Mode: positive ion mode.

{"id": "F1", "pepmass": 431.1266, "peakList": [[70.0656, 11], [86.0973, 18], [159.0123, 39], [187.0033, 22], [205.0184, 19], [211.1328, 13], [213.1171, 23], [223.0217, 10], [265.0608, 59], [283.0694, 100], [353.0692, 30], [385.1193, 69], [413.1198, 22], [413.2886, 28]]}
Losses from the precursor: H2O to 413.1198. Low-mass fragments fit 86.0973 C5H12N+, 70.0656 C4H8N+. Often a marker: 86.0973 (leucine or isoleucine immonium); isomers are possible. Retention time: 9.0 min.

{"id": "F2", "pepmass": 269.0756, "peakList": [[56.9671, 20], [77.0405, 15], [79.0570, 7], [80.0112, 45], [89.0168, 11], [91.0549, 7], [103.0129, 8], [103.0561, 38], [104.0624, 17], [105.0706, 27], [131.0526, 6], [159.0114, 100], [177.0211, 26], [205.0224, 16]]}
Low-mass fragments fit 91.0549 C7H7+. Retention time: 9.0 min.

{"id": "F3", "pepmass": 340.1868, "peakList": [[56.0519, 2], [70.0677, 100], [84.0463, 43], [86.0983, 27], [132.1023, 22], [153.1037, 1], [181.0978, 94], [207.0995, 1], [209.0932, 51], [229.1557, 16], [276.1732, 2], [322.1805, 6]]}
Composition C16H26N3O5+; not identified further. Estimated probability 1.00. Retention time: 9.0 min.
Peak assignments: 132.1023: C6H14NO2+ | 181.0978: C9H13N2O2+ | 209.0932: C10H13N2O3+ | 229.1557: C11H21N2O3+

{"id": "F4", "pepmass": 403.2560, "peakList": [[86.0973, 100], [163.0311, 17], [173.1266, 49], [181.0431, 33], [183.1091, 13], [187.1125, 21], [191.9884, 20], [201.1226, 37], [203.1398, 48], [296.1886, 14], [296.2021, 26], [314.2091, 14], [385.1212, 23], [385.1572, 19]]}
Low-mass fragments fit 86.0973 C5H12N+. Often a marker: 86.0973 (leucine or isoleucine immonium); isomers are possible. Retention time: 9.0 min.

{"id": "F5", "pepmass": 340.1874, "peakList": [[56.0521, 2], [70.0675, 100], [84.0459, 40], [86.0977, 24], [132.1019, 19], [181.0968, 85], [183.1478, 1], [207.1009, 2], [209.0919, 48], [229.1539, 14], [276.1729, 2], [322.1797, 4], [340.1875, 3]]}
Composition C16H26N3O5+; not identified further. Estimated probability 1.00. Retention time: 9.1 min.
Peak assignments: 86.0977: C5H12N+ | 132.1019: C6H14NO2+ | 181.0968: C9H13N2O2+ | 209.0919: C10H13N2O3+ | 229.1539: C11H21N2O3+ | 340.1875: C16H26N3O5+ precursor

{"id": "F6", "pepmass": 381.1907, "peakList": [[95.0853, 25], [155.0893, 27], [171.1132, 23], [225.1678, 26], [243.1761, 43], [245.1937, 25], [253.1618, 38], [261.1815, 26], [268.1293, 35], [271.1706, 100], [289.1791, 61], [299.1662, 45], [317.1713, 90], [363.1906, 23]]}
Low-mass fragments fit 95.0853 C7H11+. Retention time: 9.1 min.

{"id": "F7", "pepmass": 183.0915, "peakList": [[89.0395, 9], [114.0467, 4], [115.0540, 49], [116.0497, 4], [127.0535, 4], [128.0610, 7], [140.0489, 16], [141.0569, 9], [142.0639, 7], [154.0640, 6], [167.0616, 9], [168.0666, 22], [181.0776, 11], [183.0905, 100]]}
Low-mass fragments fit 168.0666 C8H10NO3+, 116.0497 C8H6N+, 115.0540 C9H7+, 89.0395 C7H5+. Retention time: 9.1 min.

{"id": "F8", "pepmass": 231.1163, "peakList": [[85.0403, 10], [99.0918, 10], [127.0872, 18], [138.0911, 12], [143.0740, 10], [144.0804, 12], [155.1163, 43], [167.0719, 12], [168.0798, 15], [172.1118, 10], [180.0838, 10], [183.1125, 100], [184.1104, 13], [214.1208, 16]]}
[M+H]+ of C10H18N2O2S; a weak lead is 3-(2-methylsulfanylethyl)-6-propan-2-ylpiperazine-2,5-dione, CSCCC1NC(=O)C(C(C)C)NC1=O or something close to it. This scan alone may not settle the call. Estimated probability 0.68. Retention time: 9.1 min.
Peak assignments: 85.0403: C3H5N2O+ | 99.0918: C5H11N2+ | 127.0872: C6H11N2O+ | 138.0911: C8H12NO+ | 144.0804: C10H10N+ | 183.1125: C9H15N2O2+
Ranked candidates for C10H18N2O2S [M+H]+: 3-(2-methylsulfanylethyl)-6-propan-2-ylpiperazine-2,5-dione, CSCCC1NC(=O)C(C(C)C)NC1=O, p=0.68 | none of these, p=0.32

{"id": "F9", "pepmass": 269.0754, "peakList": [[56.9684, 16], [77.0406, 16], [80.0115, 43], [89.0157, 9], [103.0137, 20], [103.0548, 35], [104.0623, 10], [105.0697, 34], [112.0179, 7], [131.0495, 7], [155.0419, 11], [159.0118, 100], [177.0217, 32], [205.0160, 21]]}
Low-mass fragments fit 103.0548 C8H7+. Retention time: 9.1 min.

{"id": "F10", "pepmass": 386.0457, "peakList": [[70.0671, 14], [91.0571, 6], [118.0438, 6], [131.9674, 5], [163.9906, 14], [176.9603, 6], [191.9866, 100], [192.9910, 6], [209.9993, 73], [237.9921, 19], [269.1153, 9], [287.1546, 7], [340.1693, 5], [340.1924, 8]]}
Candidate ion formulas, none certain: C16H17ClNO6S+ 0.12. Retention time: 9.1 min.

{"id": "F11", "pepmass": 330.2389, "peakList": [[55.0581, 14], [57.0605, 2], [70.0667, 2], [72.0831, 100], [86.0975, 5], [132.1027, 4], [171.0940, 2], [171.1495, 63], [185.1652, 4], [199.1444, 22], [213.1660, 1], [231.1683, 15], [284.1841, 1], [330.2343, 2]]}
Tentative composition C16H32N3O4+. This ion alone may not settle the call. Much of the strong signal is not assigned to this ion. Retention time: 9.1 min.

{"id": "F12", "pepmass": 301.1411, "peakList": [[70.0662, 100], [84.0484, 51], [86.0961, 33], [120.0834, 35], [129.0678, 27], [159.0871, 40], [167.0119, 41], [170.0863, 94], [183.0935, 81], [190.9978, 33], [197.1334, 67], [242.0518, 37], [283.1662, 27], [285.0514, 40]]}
Low-mass fragments fit 86.0961 C5H12N+, 70.0662 C4H8N+. Often a marker: 86.0961 (leucine or isoleucine immonium), 70.0662 (proline immonium); isomers are possible. Retention time: 9.2 min.

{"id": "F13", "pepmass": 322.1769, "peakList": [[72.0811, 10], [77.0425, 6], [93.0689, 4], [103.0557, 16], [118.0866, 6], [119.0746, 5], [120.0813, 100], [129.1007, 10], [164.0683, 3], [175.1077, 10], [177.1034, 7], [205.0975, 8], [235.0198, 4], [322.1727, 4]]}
[M+H]+ of C16H23N3O4; a weak lead is Phe-Gly-Val, CC(C)C(NC(=O)CNC(=O)C(N)Cc1ccccc1)C(=O)O or something close to it. Estimated probability 0.56. Retention time: 9.2 min.
Peak assignments: 72.0811: C4H10N+ | 118.0866: C5H12NO2+ | 120.0813: C8H10N+ | 175.1077: C7H15N2O3+ | 177.1034: C10H13N2O+ | 205.0975: C11H13N2O2+
Ranked candidates for C16H23N3O4 [M+H]+: Phe-Gly-Val, CC(C)C(NC(=O)CNC(=O)C(N)Cc1ccccc1)C(=O)O, p=0.56 | none of these, p=0.44

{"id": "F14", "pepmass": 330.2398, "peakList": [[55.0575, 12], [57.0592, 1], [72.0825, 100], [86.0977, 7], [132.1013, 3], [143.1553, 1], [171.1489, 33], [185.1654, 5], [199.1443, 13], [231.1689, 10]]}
Tentative composition C16H32N3O4+. This ion alone may not settle the call. Much of the strong signal is not assigned to this ion. Retention time: 9.2 min.

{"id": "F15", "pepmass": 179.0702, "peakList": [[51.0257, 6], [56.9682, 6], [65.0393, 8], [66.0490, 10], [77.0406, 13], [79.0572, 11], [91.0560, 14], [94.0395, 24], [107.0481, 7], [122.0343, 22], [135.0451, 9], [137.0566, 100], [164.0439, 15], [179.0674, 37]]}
Composition C10H11O3+; not identified further. This ion alone may not settle the call. Much of the strong signal is not assigned to this ion. Retention time: 9.2 min.

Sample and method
Source given for the study: vinegar
Mass spectrometer: Agilent 5977B,  TripleTOF5600
Material: commercial vinegar
Title: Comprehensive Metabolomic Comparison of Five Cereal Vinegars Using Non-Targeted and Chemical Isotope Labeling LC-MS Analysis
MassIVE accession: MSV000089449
